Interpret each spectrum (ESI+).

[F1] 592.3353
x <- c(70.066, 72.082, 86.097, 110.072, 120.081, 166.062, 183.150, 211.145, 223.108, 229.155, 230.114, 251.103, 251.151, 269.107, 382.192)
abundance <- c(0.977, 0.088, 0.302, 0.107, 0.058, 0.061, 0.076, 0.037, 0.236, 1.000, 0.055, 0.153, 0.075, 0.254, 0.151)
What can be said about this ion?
Best ion formula, uncertain: C29H46N5O8+. Another ion of the same compound would help confirm this. Elutes at 9.1 min.
Annotated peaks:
  70.066 C4H8N+
  72.082 C4H10N+
  86.097 C5H12N+
  110.072 C5H8N3+
  120.081 C8H10N+
  166.062 C7H8N3O2+
  183.150 C10H19N2O+
  223.108 C11H15N2O3+
  229.155 C11H21N2O3+
  230.114 C9H16N3O4+
  251.103 C12H15N2O4+
  251.151 C12H19N4O2+

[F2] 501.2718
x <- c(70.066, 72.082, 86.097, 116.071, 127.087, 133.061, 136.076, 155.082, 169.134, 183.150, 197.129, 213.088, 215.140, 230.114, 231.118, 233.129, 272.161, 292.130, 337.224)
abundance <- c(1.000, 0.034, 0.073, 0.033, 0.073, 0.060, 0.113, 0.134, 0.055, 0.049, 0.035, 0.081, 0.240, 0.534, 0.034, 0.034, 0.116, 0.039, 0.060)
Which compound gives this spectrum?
Small ions: 169.134 C9H17N2O+, 155.082 C7H11N2O2+, 136.076 C8H10NO+, 127.087 C6H11N2O+, 86.097 C5H12N+. Elutes at 9.2 min.

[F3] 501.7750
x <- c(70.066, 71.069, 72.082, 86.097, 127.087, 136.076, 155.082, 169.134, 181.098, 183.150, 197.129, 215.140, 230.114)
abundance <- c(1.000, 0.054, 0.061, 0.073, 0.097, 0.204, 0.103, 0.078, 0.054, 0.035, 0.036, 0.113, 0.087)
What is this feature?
Small ions: 169.134 C9H17N2O+, 155.082 C7H11N2O2+, 136.076 C8H10NO+, 127.087 C6H11N2O+, 86.097 C5H12N+. Commonly read as 136.076 (tyrosine immonium), though other structures fit. Elutes at 9.2 min.

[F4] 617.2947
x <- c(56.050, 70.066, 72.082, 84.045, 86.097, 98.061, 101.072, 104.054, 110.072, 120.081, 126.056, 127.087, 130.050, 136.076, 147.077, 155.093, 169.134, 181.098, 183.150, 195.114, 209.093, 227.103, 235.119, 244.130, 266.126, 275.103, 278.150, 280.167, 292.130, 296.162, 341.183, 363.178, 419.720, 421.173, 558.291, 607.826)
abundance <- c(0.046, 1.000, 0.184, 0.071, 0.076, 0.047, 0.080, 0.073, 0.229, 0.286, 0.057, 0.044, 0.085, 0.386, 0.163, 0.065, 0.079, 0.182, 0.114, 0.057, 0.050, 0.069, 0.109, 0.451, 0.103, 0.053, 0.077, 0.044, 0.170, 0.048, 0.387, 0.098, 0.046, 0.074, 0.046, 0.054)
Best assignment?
Likely formula C29H40N6O9 ([M+H]+, ion C29H41N6O9+). Elutes at 9.2 min.
Annotated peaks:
  56.050 C3H6N+
  70.066 C4H8N+
  72.082 C4H10N+
  84.045 C4H6NO+
  86.097 C5H12N+
  98.061 C5H8NO+
  101.072 C4H9N2O+
  110.072 C5H8N3+
  120.081 C8H10N+
  126.056 C6H8NO2+
  127.087 C6H11N2O+
  130.050 C5H8NO3+
  136.076 C8H10NO+
  147.077 C5H11N2O3+
  155.093 C6H11N4O+
  169.134 C9H17N2O+
  181.098 C9H13N2O2+
  183.150 C10H19N2O+
  195.114 C10H15N2O2+
  209.093 C10H13N2O3+
  227.103 C10H15N2O4+
  244.130 C10H18N3O4+
  266.126 C11H16N5O3+
  275.103 C14H15N2O4+
  278.150 C14H20N3O3+
  280.167 C14H22N3O3+
  292.130 C14H18N3O4+
  296.162 C14H22N3O4+
  421.173 C19H25N4O7+

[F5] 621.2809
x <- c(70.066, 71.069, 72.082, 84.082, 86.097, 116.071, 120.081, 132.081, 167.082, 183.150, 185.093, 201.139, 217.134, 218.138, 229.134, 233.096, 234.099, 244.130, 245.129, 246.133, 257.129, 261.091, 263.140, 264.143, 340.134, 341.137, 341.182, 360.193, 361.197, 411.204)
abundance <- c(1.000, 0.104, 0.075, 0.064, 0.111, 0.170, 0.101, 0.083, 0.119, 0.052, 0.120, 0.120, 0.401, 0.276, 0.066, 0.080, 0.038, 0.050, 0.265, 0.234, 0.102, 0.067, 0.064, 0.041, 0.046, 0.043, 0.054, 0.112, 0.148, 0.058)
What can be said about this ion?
Likely formula C29H41N5O8S ([M+H]+, ion C29H42N5O8S+). The selected precursor is its M+1 isotope peak. Elutes at 9.3 min.

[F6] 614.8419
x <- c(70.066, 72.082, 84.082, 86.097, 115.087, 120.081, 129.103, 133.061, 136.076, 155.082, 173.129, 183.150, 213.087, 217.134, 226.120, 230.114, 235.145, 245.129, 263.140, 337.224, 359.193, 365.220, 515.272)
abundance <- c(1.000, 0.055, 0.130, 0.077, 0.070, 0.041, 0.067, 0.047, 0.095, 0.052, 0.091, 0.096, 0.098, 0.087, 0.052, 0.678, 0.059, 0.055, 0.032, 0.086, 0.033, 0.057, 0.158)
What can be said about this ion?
Small ions: 173.129 C8H17N2O2+, 155.082 C7H11N2O2+, 136.076 C8H10NO+, 129.103 C6H13N2O+, 115.087 C5H11N2O+, 86.097 C5H12N+. Elutes at 9.3 min.

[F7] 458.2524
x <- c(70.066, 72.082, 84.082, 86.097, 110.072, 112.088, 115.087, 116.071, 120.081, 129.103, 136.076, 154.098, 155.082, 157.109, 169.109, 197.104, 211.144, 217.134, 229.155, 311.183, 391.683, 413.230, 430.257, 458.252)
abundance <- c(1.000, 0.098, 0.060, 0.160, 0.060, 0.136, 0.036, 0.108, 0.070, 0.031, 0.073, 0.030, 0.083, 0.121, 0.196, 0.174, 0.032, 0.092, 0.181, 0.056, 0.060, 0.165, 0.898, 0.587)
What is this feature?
Best ion formula, uncertain: C22H32N7O4+. Class: Carboxylic acids and derivatives. Elutes at 9.3 min.
Possible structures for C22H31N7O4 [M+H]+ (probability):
  N=C(N)NCCCC1NC(=O)CNC(=O)C2CCCN2C(=O)C(Cc2ccccc2)NC1=O (in silico): 0.08
  N=C(N)NCCCC1NC(=O)C(Cc2ccccc2)NC(=O)C2CCCN2C(=O)CNC1=O (in silico): 0.04
  other: 0.88
Annotated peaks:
  70.066 C4H8N+
  72.082 C4H10N+
  84.082 C5H10N+
  86.097 C5H12N+
  110.072 C5H8N3+
  112.088 C5H10N3+
  116.071 C5H10NO2+
  120.081 C8H10N+
  136.076 C8H10NO+
  155.082 C7H11N2O2+
  157.109 C6H13N4O+
  169.109 C7H13N4O+
  197.104 C8H13N4O2+
  217.134 C13H17N2O+
  229.155 C11H21N2O3+
  311.183 C13H23N6O3+
  413.230 C21H29N6O3+ (loss of CH3NO)
  430.257 C21H32N7O3+ (loss of CO)
  458.252 C22H32N7O4+ (precursor)

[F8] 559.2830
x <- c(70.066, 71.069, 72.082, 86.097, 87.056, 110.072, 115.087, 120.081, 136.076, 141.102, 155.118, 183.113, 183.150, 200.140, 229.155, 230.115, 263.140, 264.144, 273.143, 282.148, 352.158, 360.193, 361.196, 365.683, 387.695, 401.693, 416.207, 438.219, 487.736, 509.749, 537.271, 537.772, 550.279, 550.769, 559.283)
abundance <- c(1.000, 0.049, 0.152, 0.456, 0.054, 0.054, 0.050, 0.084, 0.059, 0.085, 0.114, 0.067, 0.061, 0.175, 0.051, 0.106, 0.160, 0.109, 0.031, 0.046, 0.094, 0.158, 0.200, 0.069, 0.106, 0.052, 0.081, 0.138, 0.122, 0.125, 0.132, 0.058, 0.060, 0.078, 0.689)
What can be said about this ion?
Small ions: 155.118 C8H15N2O+, 141.102 C7H13N2O+, 136.076 C8H10NO+, 120.081 C8H10N+, 110.072 C5H8N3+, 87.056 C3H7N2O+, 86.097 C5H12N+. Commonly read as 86.097 (leucine or isoleucine immonium), though other structures fit. Elutes at 9.3 min.

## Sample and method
Organism: Pseudomonas frederiksbergensis
Acquired on: Q Exactive
Preparation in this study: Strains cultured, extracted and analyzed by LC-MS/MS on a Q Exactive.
Strain: OS210
Project: Tiny Earth JGI strains Batch 1
Tags: Tiny Earth, JGI, Antibiotic Discovery
